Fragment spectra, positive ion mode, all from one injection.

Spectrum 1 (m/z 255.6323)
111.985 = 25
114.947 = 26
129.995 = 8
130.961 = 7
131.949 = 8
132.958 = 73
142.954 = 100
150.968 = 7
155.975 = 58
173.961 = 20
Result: Likely inorganic or metal-containing ion. It comes off at 112 s.

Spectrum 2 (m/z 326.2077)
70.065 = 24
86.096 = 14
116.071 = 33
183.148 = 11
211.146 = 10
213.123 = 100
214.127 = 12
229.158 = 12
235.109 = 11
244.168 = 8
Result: C16H28N3O4+; most likely C16H27N3O4 as [M+H]+. No structure assigned. It comes off at 130 s.
Candidates for C16H27N3O4 [M+H]+, with the chance of each: Ile-Pro-Pro, CCC(C)C(N)C(=O)N1CCCC1C(=O)N1CCCC1C(=O)O, p=34% | Leu-Pro-Pro, CC(C)CC(N)C(=O)N1CCCC1C(=O)N1CCCC1C(=O)O, p=32% | Pro-Ile-Pro, CCC(C)C(NC(=O)C1CCCN1)C(=O)N1CCCC1C(=O)O, p=7% | something else, p=27%
Annotated peaks: 70.065 C4H8N+ | 86.096 C5H12N+ | 116.071 C5H10NO2+ | 183.148 C10H19N2O+ | 213.123 C10H17N2O3+ | 229.158 C14H19N3+•

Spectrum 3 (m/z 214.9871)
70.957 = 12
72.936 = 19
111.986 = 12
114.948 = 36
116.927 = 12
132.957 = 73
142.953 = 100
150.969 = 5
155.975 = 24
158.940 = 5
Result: Likely inorganic or metal-containing ion. It comes off at 97 s.

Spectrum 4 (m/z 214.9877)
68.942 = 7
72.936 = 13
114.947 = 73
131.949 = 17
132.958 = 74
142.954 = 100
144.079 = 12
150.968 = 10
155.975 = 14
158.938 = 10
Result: Likely inorganic or metal-containing ion. It comes off at 131 s.

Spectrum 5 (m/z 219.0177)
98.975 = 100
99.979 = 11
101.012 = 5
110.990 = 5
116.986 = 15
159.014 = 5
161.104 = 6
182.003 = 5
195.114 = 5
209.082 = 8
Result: Likely inorganic or metal-containing ion. It comes off at 123 s.

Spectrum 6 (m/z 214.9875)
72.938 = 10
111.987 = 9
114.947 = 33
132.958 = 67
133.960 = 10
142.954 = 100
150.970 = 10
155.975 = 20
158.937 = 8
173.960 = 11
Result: Likely inorganic or metal-containing ion. It comes off at 80 s.

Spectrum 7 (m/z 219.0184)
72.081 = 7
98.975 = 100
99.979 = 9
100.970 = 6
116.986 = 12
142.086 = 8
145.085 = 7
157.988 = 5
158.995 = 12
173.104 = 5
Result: Likely inorganic or metal-containing ion. A better scan would help confirm this. It comes off at 124 s.

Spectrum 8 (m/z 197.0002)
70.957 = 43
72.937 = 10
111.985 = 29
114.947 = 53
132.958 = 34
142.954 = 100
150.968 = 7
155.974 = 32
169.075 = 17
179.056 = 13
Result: Likely inorganic or metal-containing ion. It comes off at 91 s.

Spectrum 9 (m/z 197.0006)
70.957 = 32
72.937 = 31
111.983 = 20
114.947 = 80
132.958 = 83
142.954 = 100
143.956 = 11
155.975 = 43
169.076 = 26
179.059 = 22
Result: Likely inorganic or metal-containing ion. It comes off at 108 s.

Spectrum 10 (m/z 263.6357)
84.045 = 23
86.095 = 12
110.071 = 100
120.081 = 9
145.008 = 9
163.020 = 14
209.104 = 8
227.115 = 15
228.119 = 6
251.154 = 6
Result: No annotation. It comes off at 121 s.

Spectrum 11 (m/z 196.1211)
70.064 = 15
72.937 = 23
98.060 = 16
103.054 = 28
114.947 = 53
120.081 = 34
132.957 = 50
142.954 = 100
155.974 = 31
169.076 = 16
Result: Small ions: 120.081 C8H10N+. Commonly read as 120.081 (phenylalanine immonium), though other structures fit. It comes off at 117 s.

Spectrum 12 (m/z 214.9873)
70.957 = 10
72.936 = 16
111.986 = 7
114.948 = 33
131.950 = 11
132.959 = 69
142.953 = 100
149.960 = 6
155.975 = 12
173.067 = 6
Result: Likely inorganic or metal-containing ion. It comes off at 59 s.

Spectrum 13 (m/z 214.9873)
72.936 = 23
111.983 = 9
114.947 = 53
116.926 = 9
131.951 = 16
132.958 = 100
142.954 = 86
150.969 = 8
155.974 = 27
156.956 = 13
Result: Likely inorganic or metal-containing ion. It comes off at 98 s.

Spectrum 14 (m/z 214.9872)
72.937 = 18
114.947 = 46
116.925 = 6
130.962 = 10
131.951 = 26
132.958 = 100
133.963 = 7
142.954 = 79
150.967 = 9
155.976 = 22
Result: Likely inorganic or metal-containing ion. It comes off at 114 s.

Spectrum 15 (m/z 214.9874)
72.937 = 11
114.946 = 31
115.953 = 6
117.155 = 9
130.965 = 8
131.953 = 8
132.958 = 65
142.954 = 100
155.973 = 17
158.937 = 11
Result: Likely inorganic or metal-containing ion. It comes off at 95 s.

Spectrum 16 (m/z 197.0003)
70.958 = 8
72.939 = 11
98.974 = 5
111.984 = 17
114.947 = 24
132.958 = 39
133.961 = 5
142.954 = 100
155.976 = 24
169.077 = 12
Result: Likely inorganic or metal-containing ion. It comes off at 56 s.

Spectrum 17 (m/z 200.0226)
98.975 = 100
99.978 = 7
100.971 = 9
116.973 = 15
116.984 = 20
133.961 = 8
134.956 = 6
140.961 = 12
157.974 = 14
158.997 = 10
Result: Likely inorganic or metal-containing ion. A better scan would help confirm this. It comes off at 82 s.

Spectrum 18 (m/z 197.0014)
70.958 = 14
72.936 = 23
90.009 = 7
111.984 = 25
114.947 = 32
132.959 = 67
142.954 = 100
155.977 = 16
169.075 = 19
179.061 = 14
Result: Likely inorganic or metal-containing ion. It comes off at 74 s.

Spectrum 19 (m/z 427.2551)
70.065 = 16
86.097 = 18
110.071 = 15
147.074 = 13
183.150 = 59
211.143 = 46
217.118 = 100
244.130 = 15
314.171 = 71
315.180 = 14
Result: Tentative composition C20H35N4O6+. It comes off at 129 s.
Candidates for C20H34N4O6 [M+H]+, with the chance of each: CCC(C)C(N)C(=O)N1CCCC1C(=O)N1CCCC1C(=O)NC(C(=O)O)C(C)O (in silico), p=9% | CC(C)CC(N)C(=O)N1CCCC1C(=O)N1CCCC1C(=O)NC(C(=O)O)C(C)O (in silico), p=3% | something else, p=88%
Annotated peaks: 70.065 C4H8N+ | 86.097 C5H12N+ | 110.071 C5H8N3+ | 211.143 C11H19N2O2+ | 217.118 C9H17N2O4+ | 314.171 C14H24N3O5+

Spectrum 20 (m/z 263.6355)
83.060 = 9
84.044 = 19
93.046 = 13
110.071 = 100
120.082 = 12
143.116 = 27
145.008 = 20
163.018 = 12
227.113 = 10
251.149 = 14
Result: Unassigned. It comes off at 119 s.

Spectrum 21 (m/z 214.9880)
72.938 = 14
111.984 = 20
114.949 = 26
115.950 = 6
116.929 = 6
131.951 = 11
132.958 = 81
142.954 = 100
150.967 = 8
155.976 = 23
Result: Likely inorganic or metal-containing ion. It comes off at 77 s.

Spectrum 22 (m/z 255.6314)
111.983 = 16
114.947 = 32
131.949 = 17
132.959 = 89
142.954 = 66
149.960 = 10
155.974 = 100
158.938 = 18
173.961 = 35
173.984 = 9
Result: Likely inorganic or metal-containing ion. It comes off at 110 s.

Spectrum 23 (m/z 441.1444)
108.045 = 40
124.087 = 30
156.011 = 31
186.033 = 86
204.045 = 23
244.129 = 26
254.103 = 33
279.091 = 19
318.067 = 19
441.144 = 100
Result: C18H25N4O7S+; most likely C18H24N4O7S as [M+H]+. No structure assigned. Likely class: Benzene and substituted derivatives. It comes off at 126 s.
Candidates for C18H24N4O7S [M+H]+, with the chance of each: Cc1cc(C)nc(NS(=O)(=O)c2ccc(NC3OC(CO)C(O)C(O)C3O)cc2)n1, p=60% | something else, p=40%
Annotated peaks: 108.045 C6H6NO+ | 124.087 C6H10N3+ | 156.011 C6H6NO2S+ | 244.129 C10H18N3O4+ | 254.103 C12H16NO5+ | 279.091 C12H15N4O2S+ | 318.067 C15H14N2O4S+• | 441.144 precursor

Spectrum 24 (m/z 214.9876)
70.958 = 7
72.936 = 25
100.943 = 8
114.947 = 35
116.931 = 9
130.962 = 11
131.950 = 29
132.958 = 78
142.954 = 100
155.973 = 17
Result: Likely inorganic or metal-containing ion. It comes off at 116 s.

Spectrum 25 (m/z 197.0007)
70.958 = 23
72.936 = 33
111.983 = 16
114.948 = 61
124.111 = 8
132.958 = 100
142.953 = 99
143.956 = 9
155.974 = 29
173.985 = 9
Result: Likely inorganic or metal-containing ion. It comes off at 94 s.

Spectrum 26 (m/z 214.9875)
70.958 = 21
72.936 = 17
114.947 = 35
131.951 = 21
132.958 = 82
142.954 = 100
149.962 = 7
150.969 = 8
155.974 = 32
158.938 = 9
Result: Likely inorganic or metal-containing ion. It comes off at 78 s.

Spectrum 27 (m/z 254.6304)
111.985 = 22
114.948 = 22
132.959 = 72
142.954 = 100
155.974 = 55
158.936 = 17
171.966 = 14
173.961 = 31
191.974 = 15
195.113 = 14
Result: Likely inorganic or metal-containing ion. It comes off at 119 s.

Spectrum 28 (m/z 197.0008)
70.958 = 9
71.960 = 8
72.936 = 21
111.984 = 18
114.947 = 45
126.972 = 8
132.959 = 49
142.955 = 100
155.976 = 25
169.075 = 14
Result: Likely inorganic or metal-containing ion. It comes off at 72 s.

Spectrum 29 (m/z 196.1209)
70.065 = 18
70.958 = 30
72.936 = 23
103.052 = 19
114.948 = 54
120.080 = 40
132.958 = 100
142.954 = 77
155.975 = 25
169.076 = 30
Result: Small ions: 120.080 C8H10N+. Commonly read as 120.080 (phenylalanine immonium), though other structures fit. It comes off at 115 s.

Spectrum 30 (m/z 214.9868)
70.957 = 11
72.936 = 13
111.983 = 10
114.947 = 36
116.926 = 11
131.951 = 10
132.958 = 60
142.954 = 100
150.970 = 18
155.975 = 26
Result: Likely inorganic or metal-containing ion. It comes off at 58 s.

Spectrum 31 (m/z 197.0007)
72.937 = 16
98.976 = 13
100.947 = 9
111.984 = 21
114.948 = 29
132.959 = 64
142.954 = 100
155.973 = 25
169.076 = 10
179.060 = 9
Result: Likely inorganic or metal-containing ion. It comes off at 92 s.

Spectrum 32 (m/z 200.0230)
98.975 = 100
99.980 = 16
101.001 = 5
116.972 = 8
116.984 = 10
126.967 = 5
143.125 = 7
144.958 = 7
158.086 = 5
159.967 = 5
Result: Likely inorganic or metal-containing ion. It comes off at 85 s.

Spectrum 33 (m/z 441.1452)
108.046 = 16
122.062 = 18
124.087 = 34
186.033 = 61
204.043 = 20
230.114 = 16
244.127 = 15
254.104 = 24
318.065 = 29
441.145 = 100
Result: C18H25N4O7S+; most likely C18H24N4O7S as [M+H]+. No structure assigned. Likely class: Benzene and substituted derivatives. It comes off at 124 s.
Candidates for C18H24N4O7S [M+H]+, with the chance of each: Cc1cc(C)nc(NS(=O)(=O)c2ccc(NC3OC(CO)C(O)C(O)C3O)cc2)n1, p=59% | something else, p=41%
Annotated peaks: 124.087 C6H10N3+ | 230.114 C9H16N3O4+ | 441.145 precursor

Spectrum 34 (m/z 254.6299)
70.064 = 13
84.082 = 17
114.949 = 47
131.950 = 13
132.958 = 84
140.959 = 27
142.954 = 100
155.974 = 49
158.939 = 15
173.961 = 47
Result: Likely inorganic or metal-containing ion. It comes off at 117 s.

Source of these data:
MS platform: impact
This injection: run type: medium control; time: 72 h; medium: Winstanley artificial sputum medium; setting: static 24-well plate, 37 C
Study: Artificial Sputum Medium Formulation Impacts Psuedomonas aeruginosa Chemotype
Keywords: artificial sputum medium, ASM, Biofilm
MassIVE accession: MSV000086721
